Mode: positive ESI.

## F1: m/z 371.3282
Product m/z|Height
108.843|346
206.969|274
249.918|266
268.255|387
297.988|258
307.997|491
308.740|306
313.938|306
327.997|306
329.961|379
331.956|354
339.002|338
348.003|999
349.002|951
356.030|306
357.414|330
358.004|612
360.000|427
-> Best ion formula, uncertain: C21H43N2O3+. A better scan would help confirm this. Some main peaks are unassigned, so the spectrum may be mixed. Retention time: 5.3 min.

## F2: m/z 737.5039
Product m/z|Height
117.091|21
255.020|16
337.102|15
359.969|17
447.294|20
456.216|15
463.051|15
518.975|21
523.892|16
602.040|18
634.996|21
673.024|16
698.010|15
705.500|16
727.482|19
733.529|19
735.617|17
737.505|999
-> Composition C36H74NaO13+; not identified further. Another ion of the same compound would help confirm this. Retention time: 5.4 min.

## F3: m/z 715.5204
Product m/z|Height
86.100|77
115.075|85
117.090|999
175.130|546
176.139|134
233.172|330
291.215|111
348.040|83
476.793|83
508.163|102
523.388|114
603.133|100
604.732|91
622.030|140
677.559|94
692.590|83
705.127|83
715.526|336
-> Best ion formula, uncertain: C36H75O13+. Retention time: 5.4 min.

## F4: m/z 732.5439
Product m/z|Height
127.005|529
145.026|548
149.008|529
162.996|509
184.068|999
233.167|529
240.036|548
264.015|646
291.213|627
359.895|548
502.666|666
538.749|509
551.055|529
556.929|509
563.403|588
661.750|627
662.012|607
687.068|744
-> Best ion formula, uncertain: C36H78NO13+. A better scan would help confirm this. Some main peaks are unassigned, so the spectrum may be mixed. Retention time: 5.4 min.

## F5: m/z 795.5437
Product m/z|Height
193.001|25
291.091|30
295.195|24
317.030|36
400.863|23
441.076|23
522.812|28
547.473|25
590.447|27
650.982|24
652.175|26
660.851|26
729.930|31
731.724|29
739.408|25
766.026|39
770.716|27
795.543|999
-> Best ion formula, uncertain: C39H80NaO14+. Another ion of the same compound would help confirm this. Retention time: 5.7 min.

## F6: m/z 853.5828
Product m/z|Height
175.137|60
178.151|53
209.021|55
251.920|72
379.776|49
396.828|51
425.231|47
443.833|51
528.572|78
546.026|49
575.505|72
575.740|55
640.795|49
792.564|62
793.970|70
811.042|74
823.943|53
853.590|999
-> Best ion formula, uncertain: C42H86NaO15+. Another ion of the same compound would help confirm this. Retention time: 5.9 min.

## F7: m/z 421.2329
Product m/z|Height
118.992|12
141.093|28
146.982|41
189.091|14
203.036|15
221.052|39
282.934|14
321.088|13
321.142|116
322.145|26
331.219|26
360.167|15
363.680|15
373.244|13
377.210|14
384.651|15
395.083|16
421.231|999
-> Tentatively Tri(butoxyethyl)phosphate, CCCCOCCOP(=O)(OCCOCCCC)OCCOCCCC (C18H39O7P, [M+Na]+). Retention time: 5.9 min.

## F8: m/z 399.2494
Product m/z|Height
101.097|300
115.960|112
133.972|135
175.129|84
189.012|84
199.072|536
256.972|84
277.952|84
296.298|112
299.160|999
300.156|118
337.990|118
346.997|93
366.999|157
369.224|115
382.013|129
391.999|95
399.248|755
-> Tentatively Tri(butoxyethyl)phosphate, CCCCOCCOP(=O)(OCCOCCCC)OCCOCCCC (C18H39O7P, [M+H]+). Likely class: Organic phosphoric acids and derivatives. Retention time: 5.9 min.
Structure candidates for C18H39O7P [M+H]+, most likely first: 73% Tri(butoxyethyl)phosphate, CCCCOCCOP(=O)(OCCOCCCC)OCCOCCCC; 4% tris[1-(2-methylpropoxy)ethyl] phosphate, CC(C)COC(C)OP(=O)(OC(C)OCC(C)C)OC(C)OCC(C)C; 23% something else
Assigned peaks: 101.097 C6H13O+; 199.072 C6H16O5P+; 299.160 C12H28O6P+; 399.248 C18H40O7P+ precursor

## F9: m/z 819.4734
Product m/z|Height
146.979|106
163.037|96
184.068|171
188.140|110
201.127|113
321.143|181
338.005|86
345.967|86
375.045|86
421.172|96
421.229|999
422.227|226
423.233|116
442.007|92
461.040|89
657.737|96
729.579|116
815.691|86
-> Composition C36H78NaO14P2+; not identified further. A better scan would help confirm this. Retention time: 6.0 min.
Assigned peaks: 201.127 C14H17O+

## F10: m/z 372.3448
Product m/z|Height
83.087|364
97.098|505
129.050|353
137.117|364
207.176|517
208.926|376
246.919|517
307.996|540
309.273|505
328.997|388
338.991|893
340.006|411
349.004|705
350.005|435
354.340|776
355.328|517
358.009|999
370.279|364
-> Best ion formula, uncertain: C22H46NO3+. A better scan would help confirm this. Some main peaks are unassigned, so the spectrum may be mixed. Retention time: 6.0 min.

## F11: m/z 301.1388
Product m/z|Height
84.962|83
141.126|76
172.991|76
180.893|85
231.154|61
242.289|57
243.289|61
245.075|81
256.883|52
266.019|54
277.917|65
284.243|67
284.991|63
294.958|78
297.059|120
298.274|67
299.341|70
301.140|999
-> Best ion formula, uncertain: C16H22NaO4+. A better scan would help confirm this. Retention time: 6.1 min.

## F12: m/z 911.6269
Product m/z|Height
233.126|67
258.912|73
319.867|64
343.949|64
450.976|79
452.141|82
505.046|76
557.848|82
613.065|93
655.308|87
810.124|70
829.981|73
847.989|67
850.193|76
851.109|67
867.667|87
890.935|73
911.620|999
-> Best ion formula, uncertain: C45H92NaO16+. Another ion of the same compound would help confirm this. Retention time: 6.2 min.

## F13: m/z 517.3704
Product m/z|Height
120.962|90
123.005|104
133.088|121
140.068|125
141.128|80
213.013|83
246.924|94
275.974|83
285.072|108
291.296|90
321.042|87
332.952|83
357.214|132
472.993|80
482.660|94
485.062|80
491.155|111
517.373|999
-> Best ion formula, uncertain: C26H54NaO8+. Another ion of the same compound would help confirm this. Retention time: 6.4 min.

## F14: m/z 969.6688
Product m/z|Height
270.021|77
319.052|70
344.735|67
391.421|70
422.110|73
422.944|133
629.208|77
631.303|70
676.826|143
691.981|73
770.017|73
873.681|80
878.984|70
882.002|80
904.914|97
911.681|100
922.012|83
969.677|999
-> Composition C48H98NaO17+; not identified further. Another ion of the same compound would help confirm this. Retention time: 6.4 min.

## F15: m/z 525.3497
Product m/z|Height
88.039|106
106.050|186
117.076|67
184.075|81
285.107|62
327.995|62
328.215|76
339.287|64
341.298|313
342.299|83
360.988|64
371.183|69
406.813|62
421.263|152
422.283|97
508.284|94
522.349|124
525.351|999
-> Formula: undetermined. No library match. Retention time: 6.6 min.

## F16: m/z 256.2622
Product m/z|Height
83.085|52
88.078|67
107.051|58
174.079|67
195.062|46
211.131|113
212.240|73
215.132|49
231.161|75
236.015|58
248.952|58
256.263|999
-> Best ion formula, uncertain: C16H34NO+. A better scan would help confirm this. Retention time: 6.9 min.

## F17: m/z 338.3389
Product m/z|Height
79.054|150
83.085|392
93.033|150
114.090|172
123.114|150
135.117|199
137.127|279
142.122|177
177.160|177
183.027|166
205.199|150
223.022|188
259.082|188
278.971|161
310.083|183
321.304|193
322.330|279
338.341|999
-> Formula: undetermined. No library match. Retention time: 7.0 min.

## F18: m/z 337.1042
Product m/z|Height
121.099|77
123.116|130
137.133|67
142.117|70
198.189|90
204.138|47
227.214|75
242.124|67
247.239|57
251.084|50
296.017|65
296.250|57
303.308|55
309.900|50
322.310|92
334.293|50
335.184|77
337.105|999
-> Best ion formula, uncertain: C18H18NaO5+. A better scan would help confirm this. Retention time: 7.0 min.

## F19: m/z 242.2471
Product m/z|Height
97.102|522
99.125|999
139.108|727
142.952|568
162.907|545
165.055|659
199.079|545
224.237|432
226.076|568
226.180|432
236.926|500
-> Best ion formula, uncertain: C15H32NO+. A better scan would help confirm this. Retention time: 7.4 min.

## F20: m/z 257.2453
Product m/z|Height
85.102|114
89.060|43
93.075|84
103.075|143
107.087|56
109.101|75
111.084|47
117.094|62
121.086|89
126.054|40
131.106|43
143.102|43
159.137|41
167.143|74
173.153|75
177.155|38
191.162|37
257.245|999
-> Formula: undetermined. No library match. Retention time: 7.5 min.

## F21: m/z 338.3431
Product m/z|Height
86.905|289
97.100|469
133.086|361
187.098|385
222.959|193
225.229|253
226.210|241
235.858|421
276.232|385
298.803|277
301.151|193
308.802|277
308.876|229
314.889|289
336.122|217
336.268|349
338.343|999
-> Best ion formula, uncertain: C22H44NO+. A better scan would help confirm this. Retention time: 7.6 min.

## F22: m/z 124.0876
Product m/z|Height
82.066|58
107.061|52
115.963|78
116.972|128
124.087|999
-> C6H10N3+; most likely C6H9N3 as [M+H]+. No structure assigned. Retention time: 7.6 min.

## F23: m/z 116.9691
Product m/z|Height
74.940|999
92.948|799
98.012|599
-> Reads as inorganic or metal-containing ion. A better scan would help confirm this. Retention time: 7.8 min.

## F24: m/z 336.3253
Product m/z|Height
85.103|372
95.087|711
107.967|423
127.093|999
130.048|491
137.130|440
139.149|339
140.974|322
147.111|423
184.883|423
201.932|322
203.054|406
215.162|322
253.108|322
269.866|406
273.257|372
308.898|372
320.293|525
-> Composition C22H42NO+; not identified further. A better scan would help confirm this. Some main peaks are unassigned, so the spectrum may be mixed. Retention time: 7.8 min.

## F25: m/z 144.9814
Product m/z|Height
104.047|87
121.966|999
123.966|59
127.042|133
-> Best ion formula, uncertain: C2H7ClO3P+. Some main peaks are unassigned, so the spectrum may be mixed. Retention time: 7.9 min.

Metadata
Instrument: impact
Run type: blank
Method: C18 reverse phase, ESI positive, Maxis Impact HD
Title: Malawi Legume Study
Tags: Stool, metabolomics
Repository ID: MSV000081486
